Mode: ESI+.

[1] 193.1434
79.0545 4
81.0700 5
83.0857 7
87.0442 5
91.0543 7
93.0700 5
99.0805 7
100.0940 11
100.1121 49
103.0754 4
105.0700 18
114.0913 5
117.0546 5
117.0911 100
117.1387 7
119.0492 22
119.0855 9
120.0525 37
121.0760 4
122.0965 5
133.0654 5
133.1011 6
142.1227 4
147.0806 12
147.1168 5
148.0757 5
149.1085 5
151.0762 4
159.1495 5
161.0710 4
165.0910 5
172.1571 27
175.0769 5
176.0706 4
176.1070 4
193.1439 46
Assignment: Ion C9H21O4+, likely [M+H]+ of C9H20O4; structure open. Retention time: 3.3 min.

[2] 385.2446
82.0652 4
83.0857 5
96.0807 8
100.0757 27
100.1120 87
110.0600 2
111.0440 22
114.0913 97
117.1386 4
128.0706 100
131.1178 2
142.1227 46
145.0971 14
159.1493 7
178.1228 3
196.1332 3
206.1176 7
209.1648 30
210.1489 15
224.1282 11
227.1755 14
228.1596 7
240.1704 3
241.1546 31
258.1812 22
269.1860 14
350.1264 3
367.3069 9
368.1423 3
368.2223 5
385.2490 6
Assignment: Ion C18H33N4O5+, likely [M+H]+ of C18H32N4O5; structure open. Retention time: 3.3 min.
Annotated peaks: m/z 385.2490 precursor | m/z 269.1860 C14H25N2O3+ | m/z 258.1812 C12H24N3O3+ | m/z 241.1546 C12H21N2O3+ | m/z 228.1596 C12H22NO3+ | m/z 227.1755 C12H23N2O2+ | m/z 224.1282 C12H18NO3+ | m/z 210.1489 C12H20NO2+ | m/z 209.1648 C12H21N2O+ | m/z 206.1176 C12H16NO2+ | m/z 159.1493 C8H19N2O+ | m/z 145.0971 C6H13N2O2+ | m/z 142.1227 C8H16NO+ | m/z 128.0706 C6H10NO2+ | m/z 117.1386 C6H17N2+ | m/z 114.0913 C6H12NO+ | m/z 111.0440 C6H7O2+ | m/z 100.1120 C6H14N+ | m/z 100.0757 C5H10NO+ | m/z 96.0807 C6H10N+ | m/z 83.0857 C6H11+

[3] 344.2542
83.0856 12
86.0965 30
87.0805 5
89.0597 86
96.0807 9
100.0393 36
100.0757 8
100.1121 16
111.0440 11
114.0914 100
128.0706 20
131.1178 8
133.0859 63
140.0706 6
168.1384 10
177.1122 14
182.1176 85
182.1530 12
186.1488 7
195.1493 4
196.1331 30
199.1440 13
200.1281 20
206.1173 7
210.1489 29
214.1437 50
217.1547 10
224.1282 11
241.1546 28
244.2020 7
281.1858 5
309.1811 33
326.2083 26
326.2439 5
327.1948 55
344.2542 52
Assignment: Ion C17H34N3O4+, likely [M+H]+ of C17H33N3O4; structure open. Class: Fatty Acyls. A better scan would help confirm this. Retention time: 3.4 min.
Annotated peaks: m/z 344.2542 precursor | m/z 326.2439 C17H32N3O3+ (loss of H2O) | m/z 281.1858 C15H25N2O3+ (loss of C2H9NO) | m/z 244.2020 C12H26N3O2+ | m/z 241.1546 C12H21N2O3+ | m/z 217.1547 C10H21N2O3+ | m/z 214.1437 C11H20NO3+ | m/z 210.1489 C12H20NO2+ | m/z 200.1281 C10H18NO3+ | m/z 199.1440 C10H19N2O2+ | m/z 196.1331 C11H18NO2+ | m/z 195.1493 C11H19N2O+ | m/z 186.1488 C10H20NO2+ | m/z 182.1530 C11H20NO+ | m/z 182.1176 C10H16NO2+ | m/z 168.1384 C10H18NO+ | m/z 140.0706 C7H10NO2+ | m/z 131.1178 C6H15N2O+ | m/z 128.0706 C6H10NO2+ | m/z 114.0914 C6H12NO+ | m/z 111.0440 C6H7O2+ | m/z 100.1121 C6H14N+ | m/z 100.0757 C5H10NO+ | m/z 100.0393 C4H6NO2+ | m/z 96.0807 C6H10N+ | m/z 87.0805 C5H11O+ | m/z 86.0965 C5H12N+ | m/z 83.0856 C6H11+

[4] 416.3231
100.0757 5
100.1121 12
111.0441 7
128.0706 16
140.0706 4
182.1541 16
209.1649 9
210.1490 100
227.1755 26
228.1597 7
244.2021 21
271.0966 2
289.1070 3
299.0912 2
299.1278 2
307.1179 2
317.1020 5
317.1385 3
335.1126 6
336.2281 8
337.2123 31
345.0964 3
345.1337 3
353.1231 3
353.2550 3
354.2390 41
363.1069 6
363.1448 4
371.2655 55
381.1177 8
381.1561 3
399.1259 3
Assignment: Precursor loses C2H7N to 371.2655. Small ions: 128.0706 C6H10NO2+, 111.0441 C6H7O2+, 100.1121 C6H14N+. Retention time: 3.4 min.

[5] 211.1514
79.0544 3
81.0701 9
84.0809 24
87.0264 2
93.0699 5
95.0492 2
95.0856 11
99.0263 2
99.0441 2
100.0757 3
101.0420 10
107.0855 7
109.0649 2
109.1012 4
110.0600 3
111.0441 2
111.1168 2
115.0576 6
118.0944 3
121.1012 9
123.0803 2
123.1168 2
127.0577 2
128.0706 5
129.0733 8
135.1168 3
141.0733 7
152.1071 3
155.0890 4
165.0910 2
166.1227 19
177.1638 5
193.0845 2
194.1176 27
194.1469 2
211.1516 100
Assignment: Precursor loses H2S to 177.1638, C4H8 to 155.0890. Small ions: 135.1168 C10H15+, 123.1168 C9H15+, 121.1012 C9H13+, 111.1168 C8H15+, 109.1012 C8H13+, 107.0855 C8H11+, 100.0757 C5H10NO+, 95.0856 C7H11+, 93.0699 C7H9+, 84.0809 C5H10N+, 81.0701 C6H9+, 79.0544 C6H7+. Possible markers: 84.0809 (lysine or pipecolate immonium). Retention time: 3.4 min.

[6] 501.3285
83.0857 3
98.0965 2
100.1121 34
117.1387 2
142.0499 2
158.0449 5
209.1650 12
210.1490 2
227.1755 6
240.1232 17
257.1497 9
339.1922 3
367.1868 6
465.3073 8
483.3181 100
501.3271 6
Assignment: Tentative composition C24H45N4O7+. Retention time: 3.5 min.
Annotated peaks: m/z 501.3271 precursor | m/z 483.3181 C24H43N4O6+ (loss of H2O) | m/z 465.3073 C24H41N4O5+ (loss of 2 H2O) | m/z 257.1497 C12H21N2O4+ | m/z 240.1232 C12H18NO4+ | m/z 227.1755 C12H23N2O2+ | m/z 209.1650 C12H21N2O+ | m/z 158.0449 C6H8NO4+ | m/z 100.1121 C6H14N+

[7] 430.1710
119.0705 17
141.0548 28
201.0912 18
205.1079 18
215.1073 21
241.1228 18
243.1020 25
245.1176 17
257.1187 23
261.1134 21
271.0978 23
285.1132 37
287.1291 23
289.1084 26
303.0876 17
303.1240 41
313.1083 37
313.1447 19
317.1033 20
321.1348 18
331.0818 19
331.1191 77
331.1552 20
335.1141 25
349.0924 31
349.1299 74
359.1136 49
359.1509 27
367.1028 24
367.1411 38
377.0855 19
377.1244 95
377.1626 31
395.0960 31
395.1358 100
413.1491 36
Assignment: Ion C19H28NO10+, likely [M+NH4]+ of C19H24O10; structure open. Retention time: 3.5 min.

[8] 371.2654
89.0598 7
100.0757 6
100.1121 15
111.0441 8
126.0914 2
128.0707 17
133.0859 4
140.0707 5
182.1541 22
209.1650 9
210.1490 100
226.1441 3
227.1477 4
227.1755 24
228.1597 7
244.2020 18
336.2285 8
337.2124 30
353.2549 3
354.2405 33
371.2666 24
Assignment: Likely N'-[6-[(6-amino-6-oxohexanoyl)amino]hexyl]hexanediamide, NC(=O)CCCCC(=O)NCCCCCCNC(=O)CCCCC(N)=O (C18H34N4O4, [M+H]+). Retention time: 3.5 min.
Candidates for C18H34N4O4 [M+H]+, with the chance of each: N'-[6-[(6-amino-6-oxohexanoyl)amino]hexyl]hexanediamide, NC(=O)CCCCC(=O)NCCCCCCNC(=O)CCCCC(N)=O, p=76% | none of these, p=24%
Annotated peaks: m/z 371.2666 precursor | m/z 336.2285 C18H30N3O3+ (loss of H2O + NH3) | m/z 244.2020 C12H26N3O2+ from *NCCCCCCNC(=O)CCCCC(N)=O | m/z 228.1597 C12H22NO3+ | m/z 227.1755 C12H23N2O2+ from *CCCCCCNC(=O)CCCCC(N)=O | m/z 210.1490 C12H20NO2+ | m/z 209.1650 C12H21N2O+ | m/z 182.1541 C11H20NO+ | m/z 140.0707 C7H10NO2+ | m/z 128.0707 C6H10NO2+ from *C(=O)CCCCC(N)=O | m/z 111.0441 C6H7O2+ | m/z 100.1121 C6H14N+ | m/z 100.0757 C5H10NO+ from *CCCCC(N)=O

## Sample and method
Source given for the study: environmental samples
Acquired on: Q Exactive
Study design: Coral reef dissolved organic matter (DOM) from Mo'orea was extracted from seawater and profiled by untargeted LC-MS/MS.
Run details: method: Q Exactive LC-MS/MS, PPL extract; setting: coral reef, Mo'orea; material: seawater DOM (PPL extract)
Title: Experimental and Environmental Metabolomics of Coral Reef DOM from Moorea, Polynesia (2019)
